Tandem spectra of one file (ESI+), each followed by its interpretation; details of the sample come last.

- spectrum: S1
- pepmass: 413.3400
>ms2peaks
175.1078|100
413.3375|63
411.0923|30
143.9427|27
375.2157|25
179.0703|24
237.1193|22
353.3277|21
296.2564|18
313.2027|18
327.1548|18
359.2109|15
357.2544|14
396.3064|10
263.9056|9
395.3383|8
The ion is C23H45N2O4+. A better scan would help confirm this. tR 6.4 min.

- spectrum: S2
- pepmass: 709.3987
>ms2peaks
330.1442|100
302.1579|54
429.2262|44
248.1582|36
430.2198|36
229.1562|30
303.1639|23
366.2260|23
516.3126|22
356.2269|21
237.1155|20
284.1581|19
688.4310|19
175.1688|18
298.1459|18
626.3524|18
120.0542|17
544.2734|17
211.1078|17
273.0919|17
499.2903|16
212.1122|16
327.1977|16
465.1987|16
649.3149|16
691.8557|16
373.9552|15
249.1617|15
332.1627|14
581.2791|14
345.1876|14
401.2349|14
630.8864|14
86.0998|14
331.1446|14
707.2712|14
Unknown. tR 4.5 min.

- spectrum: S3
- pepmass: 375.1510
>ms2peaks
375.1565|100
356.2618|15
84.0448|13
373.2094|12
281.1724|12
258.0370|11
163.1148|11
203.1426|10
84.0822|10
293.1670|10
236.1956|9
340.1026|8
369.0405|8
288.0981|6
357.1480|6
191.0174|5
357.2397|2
Fragments with one fitting formula: 84.0822 C5H10N+, 84.0448 C4H6NO+. Possible markers: 84.0822 (lysine or pipecolate immonium), 84.0448 (glutamate or glutamine fragment). tR 5.0 min.

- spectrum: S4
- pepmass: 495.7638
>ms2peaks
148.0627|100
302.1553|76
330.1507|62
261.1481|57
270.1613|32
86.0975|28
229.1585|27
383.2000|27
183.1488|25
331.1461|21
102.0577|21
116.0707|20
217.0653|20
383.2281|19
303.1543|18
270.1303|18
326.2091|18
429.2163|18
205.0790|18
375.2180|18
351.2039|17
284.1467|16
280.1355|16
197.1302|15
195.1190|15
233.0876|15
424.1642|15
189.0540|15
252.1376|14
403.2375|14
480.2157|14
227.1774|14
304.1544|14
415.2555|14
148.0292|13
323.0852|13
Fragments with one fitting formula: 116.0707 C5H10NO2+, 86.0975 C5H12N+. Possible markers: 86.0975 (leucine or isoleucine immonium). tR 3.9 min.

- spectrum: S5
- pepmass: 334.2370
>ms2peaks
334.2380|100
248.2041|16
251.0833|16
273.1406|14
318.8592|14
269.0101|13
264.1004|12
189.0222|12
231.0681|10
Ion formula probably C18H33NNaO3+. Another ion of the same compound would help confirm this. tR 5.6 min.

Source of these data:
Organism or sample type: Staphylococcus epidermidis
Acquired on: maXis
Setting: healthy human skin isolate
Medium: Tryptic Soy Broth
Extract: methanol
Material: bacterial culture supernatant extract
Study: Staphylococcus healthy skin isolates
Repository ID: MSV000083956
